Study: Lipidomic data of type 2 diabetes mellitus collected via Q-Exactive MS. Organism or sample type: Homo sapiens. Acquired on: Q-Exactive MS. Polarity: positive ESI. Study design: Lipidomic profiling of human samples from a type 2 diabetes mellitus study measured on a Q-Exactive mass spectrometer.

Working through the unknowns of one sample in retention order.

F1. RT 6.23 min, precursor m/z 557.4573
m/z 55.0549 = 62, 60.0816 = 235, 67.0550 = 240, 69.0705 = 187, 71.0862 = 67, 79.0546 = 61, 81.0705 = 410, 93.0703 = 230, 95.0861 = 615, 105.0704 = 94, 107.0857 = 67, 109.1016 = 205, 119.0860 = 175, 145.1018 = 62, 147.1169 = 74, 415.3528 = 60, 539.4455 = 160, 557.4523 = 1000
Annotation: Fragments with one fitting formula: 147.1169 C11H15+, 145.1018 C11H13+, 119.0860 C9H11+, 109.1016 C8H13+, 107.0857 C8H11+, 105.0704 C8H9+, 95.0861 C7H11+, 93.0703 C7H9+, 81.0705 C6H9+, 79.0546 C6H7+, 71.0862 C5H11+, 69.0705 C5H9+, 55.0549 C4H7+. No confident formula. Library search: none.

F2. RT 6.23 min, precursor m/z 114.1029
m/z 55.0187 = 65, 56.0504 = 63 = C3H6N+ loss of C2H6N2, 58.0659 = 201 = C3H8N+ loss of C2H4N2, 68.0504 = 26, 70.0659 = 67 = C4H8N+ loss of CH4N2, 71.0611 = 1000 = C3H7N2+ loss of C2H5N, 72.0451 = 71, 72.0815 = 44 = C4H10N+ loss of CH2N2, 79.0549 = 24, 88.9372 = 90, 96.0812 = 220, 114.1031 = 645 = C5H12N3+ precursor
Annotation: C5H12N3+; most likely C5H11N3 as [M+H]+. No structure assigned.

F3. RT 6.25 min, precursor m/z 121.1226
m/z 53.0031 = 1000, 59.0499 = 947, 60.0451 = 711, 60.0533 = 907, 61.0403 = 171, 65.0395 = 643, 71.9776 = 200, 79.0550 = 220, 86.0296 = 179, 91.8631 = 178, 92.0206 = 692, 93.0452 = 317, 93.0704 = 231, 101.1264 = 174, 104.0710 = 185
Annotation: No confident formula. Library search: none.

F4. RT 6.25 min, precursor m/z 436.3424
m/z 57.0707 = 104 = C4H9+, 71.0863 = 187 = C5H11+, 73.0290 = 55 = C3H5O2+, 81.0704 = 55 = C6H9+, 84.0814 = 46, 89.0602 = 51, 95.0859 = 43 = C7H11+, 123.1171 = 53 = C9H15+, 149.0233 = 1000 = C8H5O3+, 150.0263 = 23, 167.0337 = 168 = C8H7O4+, 279.1588 = 48, 376.2584 = 23, 391.2835 = 37
Annotation: C26H46NO4+; most likely C26H42O4 as [M+NH4]+. No structure assigned.
Ranked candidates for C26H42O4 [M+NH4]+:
  Dinonyl phthalate, CCCCCCCCCOC(=O)c1ccccc1C(=O)OCCCCCCCCC (0.11)
  Octyl decyl phthalate, CCCCCCCCCCOC(=O)c1ccccc1C(=O)OCCCCCCCC (0.05)
  1-O-heptyl 2-O-undecyl benzene-1,2-dicarboxylate, CCCCCCCCCCCOC(=O)c1ccccc1C(=O)OCCCCCCC (0.04)
  bis(2-ethylheptyl) benzene-1,2-dicarboxylate, CCCCCC(CC)COC(=O)c1ccccc1C(=O)OCC(CC)CCCCC (0.03)
  not listed (0.77)

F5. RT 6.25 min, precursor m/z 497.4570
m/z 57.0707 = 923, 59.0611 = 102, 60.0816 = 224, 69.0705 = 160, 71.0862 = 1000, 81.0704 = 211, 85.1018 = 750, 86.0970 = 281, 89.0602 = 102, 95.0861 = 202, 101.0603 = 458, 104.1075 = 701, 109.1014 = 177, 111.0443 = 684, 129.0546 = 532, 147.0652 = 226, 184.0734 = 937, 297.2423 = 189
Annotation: Fragments with one fitting formula: 129.0546 C6H9O3+, 111.0443 C6H7O2+, 109.1014 C8H13+, 104.1075 C5H14NO+, 101.0603 C5H9O2+, 95.0861 C7H11+, 89.0602 C4H9O2+, 86.0970 C5H12N+, 85.1018 C6H13+, 81.0704 C6H9+, 71.0862 C5H11+, 69.0705 C5H9+. Often a marker: 104.1075 (choline); isomers are possible. No confident formula. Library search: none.

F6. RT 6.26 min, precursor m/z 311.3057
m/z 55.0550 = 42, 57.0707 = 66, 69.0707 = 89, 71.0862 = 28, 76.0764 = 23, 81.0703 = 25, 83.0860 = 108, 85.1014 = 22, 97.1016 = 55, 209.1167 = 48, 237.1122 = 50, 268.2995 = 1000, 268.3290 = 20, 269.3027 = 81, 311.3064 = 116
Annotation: Ion formula C19H39N2O+; adduct and structure open.

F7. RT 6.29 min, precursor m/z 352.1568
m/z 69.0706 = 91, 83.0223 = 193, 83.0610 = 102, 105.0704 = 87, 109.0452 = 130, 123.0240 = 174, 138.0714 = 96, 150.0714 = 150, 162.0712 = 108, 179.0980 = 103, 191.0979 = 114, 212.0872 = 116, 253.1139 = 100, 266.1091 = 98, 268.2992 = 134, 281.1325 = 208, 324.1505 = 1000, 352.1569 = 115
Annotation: Fragments with one fitting formula: 105.0704 C8H9+, 83.0610 C4H7N2+, 69.0706 C5H9+. No confident formula. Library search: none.

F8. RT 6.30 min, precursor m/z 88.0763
m/z 70.0658 = 295 = C4H8N+ loss of H2O, 72.0451 = 118 = C3H6NO+ loss of CH4, 72.0815 = 7, 72.9987 = 19, 88.0762 = 1000 = C4H10NO+ precursor
Annotation: C4H10NO+; most likely C4H9NO as [M+H]+. No structure assigned.

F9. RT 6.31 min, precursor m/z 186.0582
m/z 74.0971 = 6, 83.0863 = 6, 84.9602 = 40, 88.0222 = 17 = C3H6NS+ loss of C5H6O2, 93.0577 = 40 = C6H7N+•, 106.0654 = 159 = C7H8N+ loss of CH4O2S, 130.1592 = 25, 168.0476 = 45 = C8H10NOS+ loss of H2O, 186.0580 = 1000 = C8H12NO2S+ precursor
Annotation: Ion formula probably C8H12NO2S+.

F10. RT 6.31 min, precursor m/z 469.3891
m/z 57.0707 = 368 = C4H9+, 69.0706 = 744 = C5H9+, 71.0862 = 478 = C5H11+, 81.0707 = 492 = C6H9+, 83.0861 = 438 = C6H11+, 85.0290 = 869 = C4H5O2+, 85.1017 = 379 = C6H13+, 92.0224 = 135, 95.0861 = 545 = C7H11+, 97.1016 = 341 = C7H13+, 107.0859 = 283 = C8H11+, 109.1015 = 464 = C8H13+, 121.1012 = 346 = C9H13+, 149.1327 = 138 = C11H17+, 291.2318 = 422, 367.3562 = 137, 415.3563 = 1000, 433.3655 = 777
Annotation: Ion formula probably C28H53O5+. This scan alone may not settle the call.

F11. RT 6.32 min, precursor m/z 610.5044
m/z 59.0611 = 261, 67.0550 = 628 = C5H7+, 69.0705 = 299 = C5H9+, 81.0705 = 1000 = C6H9+, 83.0861 = 222 = C6H11+, 93.0705 = 247 = C7H9+, 95.0860 = 694 = C7H11+, 97.1016 = 254 = C7H13+, 107.0859 = 216 = C8H11+, 109.1015 = 333 = C8H13+, 121.1011 = 323 = C9H13+, 131.0856 = 209 = C10H11+, 137.1324 = 244 = C10H17+, 279.2316 = 415, 403.3556 = 209, 435.3462 = 198, 557.4548 = 526, 575.4661 = 603
Annotation: Ion formula probably C36H68NO6+.

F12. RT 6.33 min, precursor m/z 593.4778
m/z 59.0612 = 399, 60.0815 = 347, 67.0550 = 725 = C5H7+, 69.0704 = 498 = C5H9+, 79.0548 = 356 = C6H7+, 81.0705 = 1000 = C6H9+, 83.0861 = 291 = C6H11+, 92.0215 = 215, 93.0703 = 516 = C7H9+, 95.0859 = 945 = C7H11+, 97.1016 = 342 = C7H13+, 107.0859 = 274 = C8H11+, 109.1014 = 567 = C8H13+, 119.0857 = 334 = C9H11+, 121.1013 = 301 = C9H13+, 279.2321 = 240 = C18H31O2+, 557.4557 = 621, 575.4672 = 672 = C36H63O5+ loss of H2O
Annotation: Ion formula probably C36H65O6+.

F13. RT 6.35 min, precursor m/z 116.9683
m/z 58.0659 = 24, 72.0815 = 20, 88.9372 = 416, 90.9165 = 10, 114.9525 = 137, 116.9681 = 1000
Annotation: Reads as inorganic or metal-containing ion.

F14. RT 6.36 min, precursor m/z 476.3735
m/z 67.0550 = 302 = C5H7+, 74.0971 = 485, 79.0547 = 312 = C6H7+, 81.0706 = 436 = C6H9+, 89.0602 = 1000, 93.0703 = 480 = C7H9+, 95.0861 = 286 = C7H11+, 107.0861 = 428 = C8H11+, 119.0857 = 306 = C9H11+, 133.0862 = 577, 135.0808 = 256 = C9H11O+, 161.1323 = 414 = C12H17+, 163.1481 = 309 = C12H19+, 187.1486 = 250 = C14H19+, 205.1591 = 324 = C14H21O+, 223.1687 = 323, 459.2773 = 503, 459.3464 = 277
Annotation: Ion formula probably C29H50NO4+.

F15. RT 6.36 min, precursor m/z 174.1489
m/z 58.0658 = 126 = C3H8N+, 86.0063 = 24, 88.0221 = 347, 98.0969 = 1000 = C6H12N+ loss of C3H8O2, 99.0807 = 24, 114.9523 = 71, 130.0321 = 309, 132.0810 = 29, 156.1382 = 979 = C9H18NO+ loss of H2O, 157.1418 = 23, 174.1493 = 23 = C9H20NO2+ precursor
Annotation: Ion formula C9H20NO2+; adduct and structure open.
Ranked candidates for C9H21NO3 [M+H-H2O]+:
  Triisopropanolamine, CC(O)CN(CC(C)O)CC(C)O (0.30)
  not listed (0.70)

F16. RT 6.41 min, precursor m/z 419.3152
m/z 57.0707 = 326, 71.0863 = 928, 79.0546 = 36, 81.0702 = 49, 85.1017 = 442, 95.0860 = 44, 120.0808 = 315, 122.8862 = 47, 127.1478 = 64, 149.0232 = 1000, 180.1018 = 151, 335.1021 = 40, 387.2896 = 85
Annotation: Fragments with one fitting formula: 120.0808 C8H10N+, 85.1017 C6H13+, 71.0863 C5H11+. Often a marker: 120.0808 (phenylalanine immonium); isomers are possible. No confident formula. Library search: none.

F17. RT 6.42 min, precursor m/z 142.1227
m/z 58.0660 = 379 = C3H8N+ loss of C5H8O, 71.0612 = 44, 72.0452 = 40, 83.0861 = 26, 84.0814 = 1000 = C5H10N+ loss of C3H6O, 85.0846 = 34, 99.0810 = 26, 142.1227 = 629 = C8H16NO+ precursor
Annotation: C8H16NO+; most likely C8H15NO as [M+H]+. No structure assigned.

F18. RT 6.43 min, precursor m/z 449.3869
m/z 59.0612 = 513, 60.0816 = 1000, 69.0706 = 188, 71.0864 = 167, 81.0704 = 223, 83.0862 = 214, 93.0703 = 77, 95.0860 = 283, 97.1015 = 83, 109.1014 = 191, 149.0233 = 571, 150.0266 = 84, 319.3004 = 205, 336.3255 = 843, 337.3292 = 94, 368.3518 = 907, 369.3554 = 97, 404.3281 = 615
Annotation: Fragments with one fitting formula: 109.1014 C8H13+, 97.1015 C7H13+, 95.0860 C7H11+, 93.0703 C7H9+, 83.0862 C6H11+, 81.0704 C6H9+, 69.0706 C5H9+. No confident formula. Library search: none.

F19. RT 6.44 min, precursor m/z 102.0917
m/z 53.0030 = 283, 58.0659 = 169 = C3H8N+ loss of C2H4O, 59.0499 = 1000 = C3H7O+ loss of C2H5N, 60.0452 = 228 = C2H6NO+ loss of C3H6, 60.0534 = 76, 60.0814 = 56 = C3H10N+ loss of C2H2O, 61.0292 = 449, 67.9901 = 36, 72.0815 = 78 = C4H10N+ loss of CH2O, 74.0971 = 473 = C4H12N+ loss of CO, 84.0813 = 35, 84.0891 = 67, 102.0916 = 150 = C5H12NO+ precursor
Annotation: Ion formula probably C5H12NO+. May be an in-source fragment.

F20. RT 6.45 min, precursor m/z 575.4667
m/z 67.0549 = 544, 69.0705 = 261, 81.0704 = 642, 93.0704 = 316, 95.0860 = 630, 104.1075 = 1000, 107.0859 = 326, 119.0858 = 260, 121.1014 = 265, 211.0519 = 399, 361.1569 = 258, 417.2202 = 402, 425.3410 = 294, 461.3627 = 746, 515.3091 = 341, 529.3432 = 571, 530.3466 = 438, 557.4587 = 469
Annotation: Losses from the precursor: H2O to 557.4587. Fragments with one fitting formula: 121.1014 C9H13+, 119.0858 C9H11+, 107.0859 C8H11+, 104.1075 C5H14NO+, 95.0860 C7H11+, 93.0704 C7H9+, 81.0704 C6H9+, 69.0705 C5H9+, 67.0549 C5H7+. Often a marker: 104.1075 (choline); isomers are possible. No confident formula. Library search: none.

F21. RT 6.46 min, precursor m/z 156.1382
m/z 58.0660 = 1000 = C3H8N+ loss of C6H10O, 70.0659 = 44 = C4H8N+ loss of C5H10O, 81.0705 = 37, 96.0813 = 83 = C6H10N+ loss of C3H8O, 97.0764 = 35, 98.0969 = 960 = C6H12N+ loss of C3H6O, 99.0809 = 38, 99.0999 = 23, 114.9527 = 34, 156.1383 = 697 = C9H18NO+ precursor
Annotation: Tentatively Triacetonamine, CC1(C)CC(=O)CC(C)(C)N1 (C9H17NO, [M+H]+).
Ranked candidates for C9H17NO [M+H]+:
  Triacetonamine, CC1(C)CC(=O)CC(C)(C)N1 (0.66)
  not listed (0.34)

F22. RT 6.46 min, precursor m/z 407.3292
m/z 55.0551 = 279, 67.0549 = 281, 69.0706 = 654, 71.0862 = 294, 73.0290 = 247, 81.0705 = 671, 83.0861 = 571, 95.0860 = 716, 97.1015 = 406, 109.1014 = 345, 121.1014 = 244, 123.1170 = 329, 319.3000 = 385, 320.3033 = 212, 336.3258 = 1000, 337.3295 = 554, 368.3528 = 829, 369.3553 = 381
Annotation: Fragments with one fitting formula: 123.1170 C9H15+, 121.1014 C9H13+, 109.1014 C8H13+, 97.1015 C7H13+, 95.0860 C7H11+, 83.0861 C6H11+, 81.0705 C6H9+, 73.0290 C3H5O2+, 71.0862 C5H11+, 69.0706 C5H9+, 67.0549 C5H7+. No confident formula. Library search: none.

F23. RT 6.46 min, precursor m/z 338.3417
m/z 55.0551 = 115 = C4H7+, 57.0707 = 263 = C4H9+, 67.0550 = 180 = C5H7+, 69.0706 = 417 = C5H9+, 71.0862 = 182 = C5H11+, 81.0705 = 277 = C6H9+, 83.0860 = 305 = C6H11+, 95.0859 = 298 = C7H11+, 97.1016 = 416 = C7H13+, 100.0760 = 76 = C5H10NO+, 109.1014 = 67 = C8H13+, 111.1170 = 75 = C8H15+, 121.1013 = 149 = C9H13+, 123.1171 = 71 = C9H15+, 135.1167 = 165 = C10H15+, 303.3035 = 141, 321.3149 = 172, 338.3416 = 1000 = C22H44NO+ precursor
Annotation: C22H44NO+; most likely C22H43NO as [M+H]+. No structure assigned.

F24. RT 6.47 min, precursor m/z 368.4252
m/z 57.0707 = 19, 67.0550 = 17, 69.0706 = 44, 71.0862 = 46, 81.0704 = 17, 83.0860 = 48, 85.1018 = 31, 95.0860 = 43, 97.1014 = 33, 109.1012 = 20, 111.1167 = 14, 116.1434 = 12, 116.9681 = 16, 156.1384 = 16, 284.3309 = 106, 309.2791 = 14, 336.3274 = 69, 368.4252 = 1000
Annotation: C25H54N+; most likely C25H53N as [M+H]+. No structure assigned.

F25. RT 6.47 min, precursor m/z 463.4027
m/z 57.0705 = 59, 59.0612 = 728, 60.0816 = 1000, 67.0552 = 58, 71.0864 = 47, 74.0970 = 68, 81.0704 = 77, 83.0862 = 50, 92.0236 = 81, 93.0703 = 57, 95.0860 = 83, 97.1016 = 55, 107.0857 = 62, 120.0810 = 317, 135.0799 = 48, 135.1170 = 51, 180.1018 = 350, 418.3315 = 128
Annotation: Fragments with one fitting formula: 135.1170 C10H15+, 120.0810 C8H10N+, 107.0857 C8H11+, 97.1016 C7H13+, 95.0860 C7H11+, 93.0703 C7H9+, 83.0862 C6H11+, 81.0704 C6H9+, 74.0970 C4H12N+, 57.0705 C4H9+. Often a marker: 120.0810 (phenylalanine immonium); isomers are possible. No confident formula. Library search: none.
